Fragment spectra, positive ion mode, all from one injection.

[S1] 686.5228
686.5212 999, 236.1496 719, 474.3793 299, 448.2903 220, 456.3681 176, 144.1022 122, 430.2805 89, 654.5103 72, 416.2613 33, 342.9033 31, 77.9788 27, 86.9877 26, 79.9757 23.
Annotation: Small ions: 144.1022 C7H14NO2+. Candidate ion formulas, none certain: C38H72NO9+ 0.21. Retention 8.3 min.

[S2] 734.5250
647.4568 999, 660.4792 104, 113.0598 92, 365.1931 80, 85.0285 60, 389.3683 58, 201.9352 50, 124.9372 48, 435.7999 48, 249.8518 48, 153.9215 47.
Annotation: Small ions: 113.0598 C6H9O2+, 85.0285 C4H5O2+. Retention 8.5 min.

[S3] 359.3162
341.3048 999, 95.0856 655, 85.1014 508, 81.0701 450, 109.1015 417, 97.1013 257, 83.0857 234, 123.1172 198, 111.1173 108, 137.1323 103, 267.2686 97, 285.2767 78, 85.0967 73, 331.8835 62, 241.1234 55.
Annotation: Precursor loses H2O to 341.3048. Probably MG 18:0, C21H42O4, as [M+H]+. (p = 0.77). Retention 7.9 min.

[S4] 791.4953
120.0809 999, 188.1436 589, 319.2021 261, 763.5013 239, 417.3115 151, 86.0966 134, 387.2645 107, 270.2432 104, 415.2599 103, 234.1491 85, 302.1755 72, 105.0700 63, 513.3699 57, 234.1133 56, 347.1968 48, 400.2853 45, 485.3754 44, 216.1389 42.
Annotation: Precursor loses CO to 763.5013. Tentative composition C45H67N4O8+. (p = 0.61). Retention 8.2 min.

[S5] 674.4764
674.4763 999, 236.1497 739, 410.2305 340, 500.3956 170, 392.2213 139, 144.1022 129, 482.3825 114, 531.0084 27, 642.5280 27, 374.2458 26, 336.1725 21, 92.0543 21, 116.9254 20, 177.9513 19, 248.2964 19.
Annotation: Small ions: 144.1022 C7H14NO2+. Candidate ion formulas, none certain: C36H69NO8P+ 0.78. If right, neutral C36H68NO8P, [M+H]+. Retention 8.7 min.

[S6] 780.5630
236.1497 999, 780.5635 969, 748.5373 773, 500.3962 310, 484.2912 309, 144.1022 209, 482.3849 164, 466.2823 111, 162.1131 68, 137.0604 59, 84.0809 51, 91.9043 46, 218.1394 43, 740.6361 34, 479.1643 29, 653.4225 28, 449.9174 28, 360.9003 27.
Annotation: Precursor loses CH4O to 748.5373. Small ions: 162.1131 C7H16NO3+, 144.1022 C7H14NO2+, 137.0604 C8H9O2+, 84.0809 C5H10N+. Retention 8.2 min.

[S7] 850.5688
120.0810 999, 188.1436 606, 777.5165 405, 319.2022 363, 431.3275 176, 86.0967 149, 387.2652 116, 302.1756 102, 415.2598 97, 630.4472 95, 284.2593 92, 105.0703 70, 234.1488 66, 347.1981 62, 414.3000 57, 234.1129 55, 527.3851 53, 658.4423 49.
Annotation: Small ions: 120.0810 C8H10N+, 105.0703 C8H9+, 86.0967 C5H12N+. Commonly read as 120.0810 (phenylalanine immonium), though other structures fit. Retention 8.6 min.

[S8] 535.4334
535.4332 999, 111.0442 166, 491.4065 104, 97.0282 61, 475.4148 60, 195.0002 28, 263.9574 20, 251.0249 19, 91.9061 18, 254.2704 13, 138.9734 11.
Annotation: Small ions: 111.0442 C6H7O2+. Candidate ion formulas, none certain: C31H60NaO5+ 0.12. Retention 8.1 min.

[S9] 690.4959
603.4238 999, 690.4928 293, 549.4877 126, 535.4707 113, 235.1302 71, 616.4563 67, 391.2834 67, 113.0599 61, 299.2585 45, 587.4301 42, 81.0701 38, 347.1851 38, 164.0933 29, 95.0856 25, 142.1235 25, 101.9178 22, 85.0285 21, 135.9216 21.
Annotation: Small ions: 113.0599 C6H9O2+. Candidate ion formulas, none certain: C40H68NO8+ 0.64. If right, neutral C40H67NO8, [M+H]+. Retention 8.1 min.

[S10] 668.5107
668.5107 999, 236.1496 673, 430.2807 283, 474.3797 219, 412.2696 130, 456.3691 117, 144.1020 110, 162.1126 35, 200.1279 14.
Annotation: Small ions: 162.1126 C7H16NO3+, 144.1020 C7H14NO2+. Candidate ion formulas, none certain: C38H70NO8+ 0.89. If right, neutral C38H69NO8, [M+H]+. Retention 8.2 min.

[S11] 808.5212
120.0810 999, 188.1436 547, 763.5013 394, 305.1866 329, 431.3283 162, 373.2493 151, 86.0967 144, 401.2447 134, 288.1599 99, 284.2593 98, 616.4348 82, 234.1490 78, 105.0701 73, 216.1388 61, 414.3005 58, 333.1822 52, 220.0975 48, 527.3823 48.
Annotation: Precursor loses CH3NO to 763.5013. Tentative composition C45H70N5O8+. (p = 0.70). Retention 8.4 min.

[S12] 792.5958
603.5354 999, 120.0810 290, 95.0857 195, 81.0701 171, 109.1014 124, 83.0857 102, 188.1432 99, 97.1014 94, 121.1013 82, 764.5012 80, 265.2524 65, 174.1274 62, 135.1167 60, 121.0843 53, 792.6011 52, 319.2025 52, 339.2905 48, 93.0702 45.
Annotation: Small ions: 174.1274 C12H16N+, 121.1013 C9H13+, 120.0810 C8H10N+, 109.1014 C8H13+, 97.1014 C7H13+, 95.0857 C7H11+, 83.0857 C6H11+, 81.0701 C6H9+. Commonly read as 120.0810 (phenylalanine immonium), though other structures fit. Retention 8.2 min.

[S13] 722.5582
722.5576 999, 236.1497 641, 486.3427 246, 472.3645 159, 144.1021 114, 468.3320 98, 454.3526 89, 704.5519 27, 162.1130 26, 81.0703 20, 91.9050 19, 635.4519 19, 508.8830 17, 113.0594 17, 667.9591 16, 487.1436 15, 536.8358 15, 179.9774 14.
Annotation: Small ions: 144.1021 C7H14NO2+. Candidate ion formulas, none certain: C42H76NO8+ 0.82. If right, neutral C42H75NO8, [M+H]+. Retention 8.5 min.

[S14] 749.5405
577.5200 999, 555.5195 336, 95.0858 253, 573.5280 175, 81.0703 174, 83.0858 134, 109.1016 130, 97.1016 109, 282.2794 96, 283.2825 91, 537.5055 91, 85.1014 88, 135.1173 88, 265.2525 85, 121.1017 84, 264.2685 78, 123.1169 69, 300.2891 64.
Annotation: Small ions: 135.1173 C10H15+, 121.1017 C9H13+, 109.1016 C8H13+, 97.1016 C7H13+, 95.0858 C7H11+, 85.1014 C6H13+, 83.0858 C6H11+, 81.0703 C6H9+. Retention 8.3 min.

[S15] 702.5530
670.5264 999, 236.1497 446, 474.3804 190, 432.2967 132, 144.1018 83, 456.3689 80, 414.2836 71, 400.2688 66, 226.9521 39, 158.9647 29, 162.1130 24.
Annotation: Precursor loses CH4O to 670.5264. Candidate ion formulas, none certain: C39H76NO9+ 0.72. If right, neutral C39H75NO9, [M+H]+. Retention 8.8 min.

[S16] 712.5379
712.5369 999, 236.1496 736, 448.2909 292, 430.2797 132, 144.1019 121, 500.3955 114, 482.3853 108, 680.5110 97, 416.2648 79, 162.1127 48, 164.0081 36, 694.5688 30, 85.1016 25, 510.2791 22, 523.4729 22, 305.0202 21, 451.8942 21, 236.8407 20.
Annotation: Precursor loses CH4O to 680.5110. Small ions: 162.1127 C7H16NO3+, 144.1019 C7H14NO2+. Candidate ion formulas, none certain: C40H74NO9+ 0.42. Retention 8.3 min.

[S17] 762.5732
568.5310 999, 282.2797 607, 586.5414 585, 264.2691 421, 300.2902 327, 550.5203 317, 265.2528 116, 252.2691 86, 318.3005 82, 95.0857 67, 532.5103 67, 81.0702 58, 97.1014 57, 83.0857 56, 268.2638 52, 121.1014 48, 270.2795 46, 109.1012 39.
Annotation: Precursor loses C6H8O6 to 586.5414. Tentative composition C41H80NO11+. (p = 0.54). Retention 8.7 min.

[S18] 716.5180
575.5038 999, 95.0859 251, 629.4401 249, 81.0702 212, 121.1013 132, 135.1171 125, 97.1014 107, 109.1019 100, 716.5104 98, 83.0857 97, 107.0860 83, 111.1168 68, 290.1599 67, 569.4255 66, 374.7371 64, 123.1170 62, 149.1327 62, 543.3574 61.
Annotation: Small ions: 135.1171 C10H15+, 121.1013 C9H13+, 109.1019 C8H13+, 107.0860 C8H11+, 97.1014 C7H13+, 95.0859 C7H11+, 83.0857 C6H11+, 81.0702 C6H9+. Retention 8.7 min.

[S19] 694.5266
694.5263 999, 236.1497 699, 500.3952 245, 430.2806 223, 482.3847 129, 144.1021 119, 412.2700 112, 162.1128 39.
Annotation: Small ions: 162.1128 C7H16NO3+, 144.1021 C7H14NO2+. Candidate ion formulas, none certain: C40H72NO8+ 0.86. If right, neutral C40H71NO8, [M+H]+. Retention 8.3 min.

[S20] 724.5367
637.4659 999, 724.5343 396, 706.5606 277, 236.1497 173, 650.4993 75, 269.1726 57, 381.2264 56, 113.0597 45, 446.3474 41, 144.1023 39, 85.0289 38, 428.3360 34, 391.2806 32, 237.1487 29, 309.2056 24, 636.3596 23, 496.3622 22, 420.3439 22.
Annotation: Candidate ion formulas, none certain: C41H74NO9+ 0.69. If right, neutral C41H73NO9, [M+H]+. Retention 8.8 min.

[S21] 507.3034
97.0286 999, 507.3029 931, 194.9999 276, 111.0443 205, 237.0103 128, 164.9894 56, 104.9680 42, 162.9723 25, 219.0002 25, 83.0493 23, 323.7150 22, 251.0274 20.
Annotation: Small ions: 111.0443 C6H7O2+, 97.0286 C5H5O2+. Candidate ion formulas, none certain: C22H43N4O9+ 0.11. Retention 8.4 min.

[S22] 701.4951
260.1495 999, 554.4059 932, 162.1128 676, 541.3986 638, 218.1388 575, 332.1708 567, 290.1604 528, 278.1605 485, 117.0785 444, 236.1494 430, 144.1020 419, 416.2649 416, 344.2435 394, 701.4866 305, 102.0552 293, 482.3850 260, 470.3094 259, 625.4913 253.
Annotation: Small ions: 162.1128 C7H16NO3+, 144.1020 C7H14NO2+, 102.0552 C4H8NO2+. Candidate ion formulas, none certain: C37H69N2O10+ 0.13. Retention 8.1 min.

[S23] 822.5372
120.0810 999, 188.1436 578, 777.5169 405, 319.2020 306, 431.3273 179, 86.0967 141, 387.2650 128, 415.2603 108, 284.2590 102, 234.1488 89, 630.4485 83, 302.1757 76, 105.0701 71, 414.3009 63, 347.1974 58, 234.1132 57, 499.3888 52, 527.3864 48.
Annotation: Precursor loses CH3NO to 777.5169. Small ions: 120.0810 C8H10N+, 105.0701 C8H9+, 86.0967 C5H12N+. Commonly read as 120.0810 (phenylalanine immonium), though other structures fit. Retention 8.6 min.

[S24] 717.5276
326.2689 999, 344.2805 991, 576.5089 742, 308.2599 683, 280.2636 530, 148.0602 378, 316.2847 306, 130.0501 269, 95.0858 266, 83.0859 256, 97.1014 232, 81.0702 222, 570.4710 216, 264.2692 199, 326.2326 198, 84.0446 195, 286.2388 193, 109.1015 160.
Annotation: Precursor loses C2H8NO4P to 576.5089. Small ions: 130.0501 C5H8NO3+, 109.1015 C8H13+, 97.1014 C7H13+, 95.0858 C7H11+, 84.0446 C4H6NO+, 83.0859 C6H11+, 81.0702 C6H9+. Commonly read as 84.0446 (glutamate or glutamine fragment), though other structures fit. Candidate ion formulas, none certain: C38H73N2O10+ 0.12. Retention 8.8 min.

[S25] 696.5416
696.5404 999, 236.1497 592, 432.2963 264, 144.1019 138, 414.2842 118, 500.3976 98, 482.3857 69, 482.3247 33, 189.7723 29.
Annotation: Small ions: 144.1019 C7H14NO2+. Candidate ion formulas, none certain: C40H74NO8+ 0.87. If right, neutral C40H73NO8, [M+H]+. Retention 8.0 min.

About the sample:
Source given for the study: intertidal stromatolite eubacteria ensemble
Instrument: Q Exactive
Preparation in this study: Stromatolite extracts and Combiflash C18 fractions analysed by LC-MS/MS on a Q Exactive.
Setting: intertidal pool
Title: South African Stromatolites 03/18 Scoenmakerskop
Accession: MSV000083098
